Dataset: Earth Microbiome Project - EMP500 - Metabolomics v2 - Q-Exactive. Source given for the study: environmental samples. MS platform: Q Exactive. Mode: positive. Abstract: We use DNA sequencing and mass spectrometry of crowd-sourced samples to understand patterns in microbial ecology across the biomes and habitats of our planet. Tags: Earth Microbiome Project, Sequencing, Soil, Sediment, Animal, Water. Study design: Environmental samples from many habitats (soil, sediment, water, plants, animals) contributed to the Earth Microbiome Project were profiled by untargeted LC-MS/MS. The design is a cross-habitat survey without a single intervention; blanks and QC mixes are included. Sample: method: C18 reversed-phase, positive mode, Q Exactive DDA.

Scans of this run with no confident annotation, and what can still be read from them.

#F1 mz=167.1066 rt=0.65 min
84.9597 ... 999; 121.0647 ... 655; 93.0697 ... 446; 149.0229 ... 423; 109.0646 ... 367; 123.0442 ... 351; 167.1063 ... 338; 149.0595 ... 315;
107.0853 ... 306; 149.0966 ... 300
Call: C10H15O2+; most likely C10H14O2 as [M+H]+. No structure assigned.
Fragment ions: 93.0697: C7H9+ (loss of C3H6O2) | 107.0853: C8H11+ (loss of C2H4O2) | 109.0646: C7H9O+ (loss of C3H6O) | 121.0647: C8H9O+ (loss of C2H6O) | 123.0442: C7H7O2+ (loss of C3H8) | 149.0966: C10H13O+ (loss of H2O) | 167.1063: precursor
Candidates for C10H14O2 [M+H]+, with the chance of each: Camphorquinone, CC12CCC(C(=O)C1=O)C2(C)C 32% | Nepetalactone, CC1=COC(=O)C2C(C)CCC12 30% | Oxocamphor, CC1(C)C2CCC1(C=O)C(=O)C2 7% | other 31%

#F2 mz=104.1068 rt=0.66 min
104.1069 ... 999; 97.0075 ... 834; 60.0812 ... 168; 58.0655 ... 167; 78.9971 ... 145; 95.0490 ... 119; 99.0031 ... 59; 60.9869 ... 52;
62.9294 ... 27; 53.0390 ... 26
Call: Composition C5H14NO+; not identified further.

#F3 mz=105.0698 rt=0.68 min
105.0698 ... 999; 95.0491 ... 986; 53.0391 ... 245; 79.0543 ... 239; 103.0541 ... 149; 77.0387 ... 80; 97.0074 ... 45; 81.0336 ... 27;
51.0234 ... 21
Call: Composition C8H9+; not identified further.

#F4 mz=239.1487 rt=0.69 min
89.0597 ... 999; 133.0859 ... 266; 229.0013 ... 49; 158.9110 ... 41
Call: [M+H]+ of C10H22O6; best candidate, uncertain: pentaethylene glycol, OCCOCCOCCOCCOCCO.
Fragment ions: 89.0597: C4H9O2+ (loss of C6H14O4) | 133.0859: C6H13O3+ (loss of C4H10O3)
Candidates for C10H22O6 [M+H]+, with the chance of each: pentaethylene glycol, OCCOCCOCCOCCOCCO 58% | other 42%

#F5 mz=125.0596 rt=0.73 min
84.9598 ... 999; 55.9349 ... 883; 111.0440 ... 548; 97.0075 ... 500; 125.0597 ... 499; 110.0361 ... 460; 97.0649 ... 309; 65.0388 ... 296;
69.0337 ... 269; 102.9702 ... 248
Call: Composition C7H9O2+; not identified further.

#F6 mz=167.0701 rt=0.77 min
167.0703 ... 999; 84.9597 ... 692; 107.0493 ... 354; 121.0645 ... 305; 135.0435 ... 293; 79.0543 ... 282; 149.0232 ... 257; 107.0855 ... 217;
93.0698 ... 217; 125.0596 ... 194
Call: Composition C9H11O3+; not identified further.
Fragment ions: 79.0543: C6H7+ (loss of C3H4O3) | 93.0698: C7H9+ (loss of C2H2O3) | 107.0493: C7H7O+ (loss of C2H4O2) | 121.0645: C8H9O+ (loss of CH2O2) | 125.0596: C7H9O2+ (loss of C2H2O) | 135.0435: C8H7O2+ (loss of CH4O) | 167.0703: precursor

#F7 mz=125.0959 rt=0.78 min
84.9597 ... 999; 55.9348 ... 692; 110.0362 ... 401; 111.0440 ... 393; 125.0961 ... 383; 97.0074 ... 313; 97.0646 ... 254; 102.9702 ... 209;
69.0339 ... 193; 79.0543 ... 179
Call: Ion formula probably C8H13O+. Some main peaks are unassigned, so the spectrum may be mixed.

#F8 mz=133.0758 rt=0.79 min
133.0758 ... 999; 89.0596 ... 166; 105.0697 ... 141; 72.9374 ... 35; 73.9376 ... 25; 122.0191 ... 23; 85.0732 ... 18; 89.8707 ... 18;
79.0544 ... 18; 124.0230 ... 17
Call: Composition C8H9N2+; not identified further. This scan alone may not settle the call.

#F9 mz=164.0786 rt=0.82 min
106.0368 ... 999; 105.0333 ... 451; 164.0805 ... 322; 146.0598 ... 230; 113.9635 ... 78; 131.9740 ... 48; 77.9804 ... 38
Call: Composition C10H11O2+; not identified further. The selected precursor is its M+1 isotope peak.

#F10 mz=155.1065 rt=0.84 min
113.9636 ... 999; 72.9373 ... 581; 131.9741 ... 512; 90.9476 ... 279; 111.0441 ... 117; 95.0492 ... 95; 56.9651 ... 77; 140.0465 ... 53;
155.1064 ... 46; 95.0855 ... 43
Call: C9H15O2+; most likely C9H14O2 as [M+H]+. No structure assigned. Some main peaks are unassigned, so the spectrum may be mixed.

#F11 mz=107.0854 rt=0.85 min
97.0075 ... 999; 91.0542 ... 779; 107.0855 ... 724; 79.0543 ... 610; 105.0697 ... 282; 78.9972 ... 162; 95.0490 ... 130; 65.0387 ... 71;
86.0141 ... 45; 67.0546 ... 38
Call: Composition C8H11+; not identified further.

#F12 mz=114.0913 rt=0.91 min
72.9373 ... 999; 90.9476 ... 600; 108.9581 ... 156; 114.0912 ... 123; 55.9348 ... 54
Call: Ion formula probably C6H12NO+. Some main peaks are unassigned, so the spectrum may be mixed.

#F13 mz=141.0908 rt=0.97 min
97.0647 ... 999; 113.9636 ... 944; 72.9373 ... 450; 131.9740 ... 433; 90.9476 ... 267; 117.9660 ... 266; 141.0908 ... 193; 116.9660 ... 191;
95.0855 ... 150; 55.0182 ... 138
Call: Composition C8H13O2+; not identified further. Some main peaks are unassigned, so the spectrum may be mixed.

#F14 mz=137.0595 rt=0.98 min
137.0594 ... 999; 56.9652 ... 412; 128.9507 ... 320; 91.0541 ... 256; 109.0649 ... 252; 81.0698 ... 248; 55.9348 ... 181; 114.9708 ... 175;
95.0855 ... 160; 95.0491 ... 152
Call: Composition C8H9O2+; not identified further.

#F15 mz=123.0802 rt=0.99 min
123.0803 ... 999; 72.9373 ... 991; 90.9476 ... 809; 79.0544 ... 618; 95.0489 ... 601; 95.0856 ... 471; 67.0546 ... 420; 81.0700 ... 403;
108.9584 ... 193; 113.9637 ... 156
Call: C8H11O+; most likely C8H10O as [M+H]+. No structure assigned.
Fragment ions: 67.0546: C5H7+ (loss of C3H4O) | 79.0544: C6H7+ (loss of C2H4O) | 81.0700: C6H9+ (loss of C2H2O) | 95.0489: C6H7O+ (loss of C2H4) | 95.0856: C7H11+ (loss of CO) | 123.0803: precursor
Candidates for C8H10O [M+H]+, with the chance of each: 2-Methylbenzyl alcohol, Cc1ccccc1CO 5% | 3-methylbenzyl alcohol, Cc1cccc(CO)c1 4% | 4-Ethylphenol, CCc1ccc(O)cc1 4% | 1-Phenylethanol, CC(O)c1ccccc1 4% | 4-Methylbenzyl alcohol, Cc1ccc(CO)cc1 3% | other 80%

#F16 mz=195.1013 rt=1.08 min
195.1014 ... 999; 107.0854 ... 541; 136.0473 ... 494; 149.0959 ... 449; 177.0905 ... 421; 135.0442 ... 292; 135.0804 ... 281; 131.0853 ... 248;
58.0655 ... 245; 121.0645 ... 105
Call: C11H15O3+; most likely C11H14O3 as [M+H]+. No structure assigned.
Fragment ions: 107.0854: C8H11+ (loss of C3H4O3) | 121.0645: C8H9O+ (loss of C3H6O2) | 131.0853: C10H11+ (loss of CH2O2 + H2O) | 135.0442: C8H7O2+ (loss of C3H8O) | 135.0804: C9H11O+ (loss of C2H4O2) | 149.0959: C10H13O+ (loss of CH2O2) | 177.0905: C11H13O2+ (loss of H2O) | 195.1014: precursor
Candidates for C11H14O3 [M+H]+, with the chance of each: Galiellalactone, CC1C=C2C(=O)OC3CCC(C1)C23O 19% | Dehydrololiolide, (R)-, CC1(C)CC(=O)CC2(C)OC(=O)C=C12 6% | 4a,5-dimethyl-4,5,6,7-tetrahydroisochromene-1,3-dione, CC1CCC=C2C(=O)OC(=O)CC21C 4% | 8-methyl-2-oxatricyclo[6.3.0.01,5]undecane-3,9-dione, CC12CCC3CC(=O)OC31CCC2=O 3% | other 68%

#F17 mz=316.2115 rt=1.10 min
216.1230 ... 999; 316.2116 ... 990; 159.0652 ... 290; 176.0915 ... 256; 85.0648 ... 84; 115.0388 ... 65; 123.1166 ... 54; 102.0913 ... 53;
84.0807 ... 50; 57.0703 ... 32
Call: [M+H]+ of C16H29NO5; best candidate, uncertain: COC(=O)CCC(=O)OCCN1C(C)(C)CC(O)CC1(C)C.
Fragment ions: 84.0807: C5H10N+ | 85.0648: C5H9O+ | 102.0913: C5H12NO+ | 115.0388: C5H7O3+ | 123.1166: C9H15+ (loss of C7H15NO5) | 159.0652: C7H11O4+ (loss of C9H19NO) | 176.0915: C7H14NO4+ (loss of C9H16O) | 216.1230: C10H18NO4+ (loss of C6H12O) | 316.2116: precursor
Candidates for C16H29NO5 [M+H]+, with the chance of each: COC(=O)CCC(=O)OCCN1C(C)(C)CC(O)CC1(C)C 66% | C=C(CC(=O)OC)OOCCN1C(C)(C)CC(O)CC1(C)C 6% | COC(=O)CCC(=O)OCCN1C(C)(C)CCC(O)C1(C)C 3% | other 25%

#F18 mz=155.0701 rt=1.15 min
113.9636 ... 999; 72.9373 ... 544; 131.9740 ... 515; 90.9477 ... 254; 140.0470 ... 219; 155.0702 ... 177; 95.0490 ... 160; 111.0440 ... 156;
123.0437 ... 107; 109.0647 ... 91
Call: C8H11O3+; most likely C8H10O3 as [M+H]+. No structure assigned. Some main peaks are unassigned, so the spectrum may be mixed.

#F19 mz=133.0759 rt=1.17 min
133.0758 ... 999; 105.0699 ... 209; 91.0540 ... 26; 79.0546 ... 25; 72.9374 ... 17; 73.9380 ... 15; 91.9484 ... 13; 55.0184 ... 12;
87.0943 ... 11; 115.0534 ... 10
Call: C8H9N2+; most likely C8H8N2 as [M+H]+. No structure assigned.

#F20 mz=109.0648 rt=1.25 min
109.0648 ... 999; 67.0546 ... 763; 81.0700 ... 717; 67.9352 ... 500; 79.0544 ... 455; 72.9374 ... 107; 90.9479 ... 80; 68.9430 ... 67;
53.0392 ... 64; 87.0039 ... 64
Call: C7H9O+; most likely C7H8O as [M+H]+. No structure assigned.
Fragment ions: 53.0392: C4H5+ (loss of C3H4O) | 67.0546: C5H7+ (loss of C2H2O) | 79.0544: C6H7+ (loss of CH2O) | 81.0700: C6H9+ (loss of CO) | 109.0648: precursor
Candidates for C7H8O [M+H]+, with the chance of each: Benzyl alcohol, OCc1ccccc1 11% | other 89%

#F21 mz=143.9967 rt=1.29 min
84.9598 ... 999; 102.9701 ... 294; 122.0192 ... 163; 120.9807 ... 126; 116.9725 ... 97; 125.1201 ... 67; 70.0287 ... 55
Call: Reads as inorganic or metal-containing ion.

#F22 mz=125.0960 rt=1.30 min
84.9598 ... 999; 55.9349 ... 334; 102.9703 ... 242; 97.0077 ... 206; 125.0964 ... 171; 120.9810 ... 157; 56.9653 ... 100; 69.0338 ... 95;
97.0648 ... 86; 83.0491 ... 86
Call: Composition C8H13O+; not identified further. This scan alone may not settle the call. Some main peaks are unassigned, so the spectrum may be mixed.

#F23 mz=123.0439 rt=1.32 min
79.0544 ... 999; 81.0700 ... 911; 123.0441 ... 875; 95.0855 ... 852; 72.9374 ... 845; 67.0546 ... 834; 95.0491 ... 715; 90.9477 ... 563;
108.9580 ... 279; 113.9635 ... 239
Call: C7H7O2+; most likely C7H6O2 as [M+H]+. No structure assigned.

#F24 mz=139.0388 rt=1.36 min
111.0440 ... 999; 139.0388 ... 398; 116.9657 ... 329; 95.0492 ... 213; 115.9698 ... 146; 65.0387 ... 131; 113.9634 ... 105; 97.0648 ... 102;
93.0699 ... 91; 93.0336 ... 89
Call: C7H7O3+; most likely C7H6O3 as [M+H]+. No structure assigned.
Fragment ions: 65.0387: C5H5+ (loss of C2H2O3) | 93.0336: C6H5O+ (loss of CH2O2) | 95.0492: C6H7O+ (loss of CO2) | 111.0440: C6H7O2+ (loss of CO) | 139.0388: precursor
Candidates for C7H6O3 [M+H]+, with the chance of each: 3,4-Dihydroxybenzaldehyde, O=Cc1ccc(O)c(O)c1 38% | 2,5-Dihydroxybenzaldehyde, O=Cc1cc(O)ccc1O 11% | 2,3-Dihydroxybenzaldehyde, O=Cc1cccc(O)c1O 10% | 3,5-Dihydroxybenzaldehyde, O=Cc1cc(O)cc(O)c1 4% | other 37%

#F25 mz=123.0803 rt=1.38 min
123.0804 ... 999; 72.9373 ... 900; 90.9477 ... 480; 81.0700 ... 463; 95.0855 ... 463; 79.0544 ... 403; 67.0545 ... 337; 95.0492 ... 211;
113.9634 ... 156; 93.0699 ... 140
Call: Composition C8H11O+; not identified further.
Fragment ions: 67.0545: C5H7+ (loss of C3H4O) | 79.0544: C6H7+ (loss of C2H4O) | 81.0700: C6H9+ (loss of C2H2O) | 93.0699: C7H9+ (loss of CH2O) | 95.0492: C6H7O+ (loss of C2H4) | 95.0855: C7H11+ (loss of CO) | 123.0804: precursor

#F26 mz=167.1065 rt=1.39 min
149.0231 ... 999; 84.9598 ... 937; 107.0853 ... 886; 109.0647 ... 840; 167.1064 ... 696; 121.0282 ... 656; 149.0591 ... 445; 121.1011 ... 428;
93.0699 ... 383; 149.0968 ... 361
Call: C10H15O2+; most likely C10H14O2 as [M+H]+. No structure assigned.
Fragment ions: 93.0699: C7H9+ (loss of C3H6O2) | 107.0853: C8H11+ (loss of C2H4O2) | 109.0647: C7H9O+ (loss of C3H6O) | 121.1011: C9H13+ (loss of CH2O2) | 149.0968: C10H13O+ (loss of H2O) | 167.1064: precursor
Candidates for C10H14O2 [M+H]+, with the chance of each: Nepetalactone, CC1=COC(=O)C2C(C)CCC12 32% | 7-methyl-4-prop-1-en-2-yl-4,5-dihydro-3H-oxepin-2-one, C=C(C)C1CC=C(C)OC(=O)C1 12% | Oxocamphor, CC1(C)C2CCC1(C=O)C(=O)C2 9% | other 47%

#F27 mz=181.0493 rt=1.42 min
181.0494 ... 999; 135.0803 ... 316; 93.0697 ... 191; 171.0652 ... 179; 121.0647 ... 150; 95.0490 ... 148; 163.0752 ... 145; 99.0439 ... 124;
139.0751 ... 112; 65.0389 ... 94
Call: Composition C9H9O4+; not identified further.
Fragment ions: 65.0389: C5H5+ (loss of C4H4O4) | 93.0697: C7H9+ (loss of C2O4) | 95.0490: C6H7O+ (loss of C3H2O3) | 99.0439: C5H7O2+ (loss of C4H2O2) | 181.0494: precursor

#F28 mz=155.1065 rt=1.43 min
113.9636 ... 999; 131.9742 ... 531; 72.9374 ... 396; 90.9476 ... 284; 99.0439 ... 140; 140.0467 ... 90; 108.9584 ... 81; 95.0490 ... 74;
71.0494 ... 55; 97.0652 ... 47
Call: C9H15O2+; most likely C9H14O2 as [M+H]+. No structure assigned. Some main peaks are unassigned, so the spectrum may be mixed.

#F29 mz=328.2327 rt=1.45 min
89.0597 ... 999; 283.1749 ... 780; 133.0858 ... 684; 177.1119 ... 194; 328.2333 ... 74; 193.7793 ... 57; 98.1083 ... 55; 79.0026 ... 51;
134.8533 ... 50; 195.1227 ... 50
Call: [M+NH4]+ of C14H30O7; best candidate, uncertain: CCOCCOCCOCCOCCOCCOCCO.
Fragment ions: 79.0026: CH3O4+ | 89.0597: C4H9O2+ | 133.0858: C6H13O3+ (loss of C8H21NO4) | 177.1119: C8H17O4+ (loss of C6H17NO3) | 195.1227: C8H19O5+ (loss of C6H15NO2) | 283.1749: C12H27O7+ (loss of C2H7N) | 328.2333: precursor
Candidates for C14H30O7 [M+NH4]+, with the chance of each: CCOCCOCCOCCOCCOCCOCCO 63% | other 37%

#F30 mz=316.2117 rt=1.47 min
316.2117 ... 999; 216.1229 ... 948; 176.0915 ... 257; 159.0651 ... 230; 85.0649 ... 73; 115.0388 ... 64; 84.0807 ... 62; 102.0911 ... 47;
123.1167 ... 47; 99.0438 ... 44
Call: [M+H]+ of C16H29NO5; best candidate, uncertain: COC(=O)CCC(=O)OCCN1C(C)(C)CC(O)CC1(C)C.
Fragment ions: 84.0807: C5H10N+ | 85.0649: C5H9O+ | 99.0438: C5H7O2+ | 102.0911: C5H12NO+ | 115.0388: C5H7O3+ | 123.1167: C9H15+ (loss of C7H15NO5) | 159.0651: C7H11O4+ (loss of C9H19NO) | 176.0915: C7H14NO4+ (loss of C9H16O) | 216.1229: C10H18NO4+ (loss of C6H12O) | 316.2117: precursor
Candidates for C16H29NO5 [M+H]+, with the chance of each: COC(=O)CCC(=O)OCCN1C(C)(C)CC(O)CC1(C)C 66% | C=C(CC(=O)OC)OOCCN1C(C)(C)CC(O)CC1(C)C 6% | COC(=O)CCC(=O)OCCN1C(C)(C)CCC(O)C1(C)C 3% | other 25%
